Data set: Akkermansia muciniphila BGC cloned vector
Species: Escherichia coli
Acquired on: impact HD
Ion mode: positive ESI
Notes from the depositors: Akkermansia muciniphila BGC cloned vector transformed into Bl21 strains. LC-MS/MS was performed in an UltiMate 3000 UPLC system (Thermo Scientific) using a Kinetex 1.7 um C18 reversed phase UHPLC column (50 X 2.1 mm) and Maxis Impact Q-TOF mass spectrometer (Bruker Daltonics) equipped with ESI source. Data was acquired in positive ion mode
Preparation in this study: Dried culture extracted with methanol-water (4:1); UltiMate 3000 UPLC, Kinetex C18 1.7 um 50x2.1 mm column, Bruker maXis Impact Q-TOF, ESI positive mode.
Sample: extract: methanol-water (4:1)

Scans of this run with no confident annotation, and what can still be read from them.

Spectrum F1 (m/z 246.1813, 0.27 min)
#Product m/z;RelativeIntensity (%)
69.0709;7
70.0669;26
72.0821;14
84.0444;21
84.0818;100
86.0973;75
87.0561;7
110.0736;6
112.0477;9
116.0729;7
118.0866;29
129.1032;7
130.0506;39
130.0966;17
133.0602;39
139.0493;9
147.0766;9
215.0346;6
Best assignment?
Likely formula C11H23N3O3 ([M+H]+, ion C11H24N3O3+). Class: Carboxylic acids and derivatives. Confidence 0.79.
Possible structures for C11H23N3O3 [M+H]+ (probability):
- Lysylvaline, CC(C)C(NC(=O)C(N)CCCCN)C(=O)O, p=0.07
- Valyllysine, CC(C)C(N)C(=O)NC(CCCCN)C(=O)O, p=0.06
- none of these, p=0.87
Annotated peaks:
- 147.0766 C5H11N2O3+ loss of C6H13N
- 133.0602 C4H9N2O3+
- 130.0506 C5H8NO3+
- 129.1032 C6H13N2O+
- 118.0866 C5H12NO2+
- 87.0561 C3H7N2O+
- 86.0973 C5H12N+
- 84.0818 C5H10N+
- 84.0444 C4H6NO+
- 69.0709 C5H9+

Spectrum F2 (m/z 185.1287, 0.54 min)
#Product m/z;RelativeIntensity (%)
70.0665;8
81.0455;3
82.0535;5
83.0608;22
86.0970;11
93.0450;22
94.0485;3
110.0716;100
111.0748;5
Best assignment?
The ion is C9H17N2O2+. Another ion of the same compound would help confirm this.

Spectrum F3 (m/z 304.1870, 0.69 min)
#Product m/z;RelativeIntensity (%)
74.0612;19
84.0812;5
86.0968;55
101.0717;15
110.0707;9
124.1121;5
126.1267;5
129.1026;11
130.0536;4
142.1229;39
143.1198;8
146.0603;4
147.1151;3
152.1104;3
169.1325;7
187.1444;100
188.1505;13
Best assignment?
Tentatively Thr-Ala-Ile, CCC(C)C(NC(=O)C(C)NC(=O)C(N)C(C)O)C(=O)O or a related isomer (C13H25N3O5, [M+H]+). Confidence 0.50.
Annotated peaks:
- 187.1444 C9H19N2O2+
- 142.1229 C8H16NO+
- 129.1026 C6H13N2O+
- 124.1121 C8H14N+
- 110.0707 C5H8N3+
- 101.0717 C4H9N2O+
- 86.0968 C5H12N+
- 84.0812 C5H10N+
- 74.0612 C3H8NO+

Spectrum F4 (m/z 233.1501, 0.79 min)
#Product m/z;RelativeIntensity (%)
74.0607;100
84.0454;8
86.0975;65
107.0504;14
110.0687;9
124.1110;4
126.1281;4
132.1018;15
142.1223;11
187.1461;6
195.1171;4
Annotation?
Likely formula C10H20N2O4 ([M+H]+, ion C10H21N2O4+). Class: Carboxylic acids and derivatives. Confidence 0.95.
Possible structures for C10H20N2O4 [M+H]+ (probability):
- Threonylleucine, CC(C)CC(NC(=O)C(N)C(C)O)C(=O)O, p=0.30
- Thr-Ile, CCC(C)C(NC(=O)C(N)C(C)O)C(=O)O, p=0.10
- none of these, p=0.60
Annotated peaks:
- 142.1223 C8H16NO+ loss of C2H5NO3
- 132.1018 C6H14NO2+
- 107.0504 C7H7O+
- 86.0975 C5H12N+
- 84.0454 C4H6NO+
- 74.0607 C3H8NO+

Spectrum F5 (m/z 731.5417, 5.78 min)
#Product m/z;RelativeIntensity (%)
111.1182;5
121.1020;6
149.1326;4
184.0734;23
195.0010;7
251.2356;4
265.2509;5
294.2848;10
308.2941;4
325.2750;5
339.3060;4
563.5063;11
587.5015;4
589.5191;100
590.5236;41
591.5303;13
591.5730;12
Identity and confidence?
The ion is C40H77NO8P+. Class: Glycerophospholipids. What was isolated is the M+1 isotope of that ion. Confidence 0.91.

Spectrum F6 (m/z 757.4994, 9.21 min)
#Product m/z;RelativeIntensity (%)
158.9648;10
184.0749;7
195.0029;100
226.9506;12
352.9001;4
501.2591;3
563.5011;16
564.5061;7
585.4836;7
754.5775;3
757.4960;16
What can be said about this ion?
Likely formula C39H75O10P ([M+Na]+, ion C39H75NaO10P+). Class: Glycerophospholipids. This scan alone may not settle the call. Confidence 0.92.
Annotated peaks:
- 757.4960 C39H75NaO10P+ (precursor)
- 563.5011 C34H68NaO4+
- 195.0029 C3H9NaO6P+
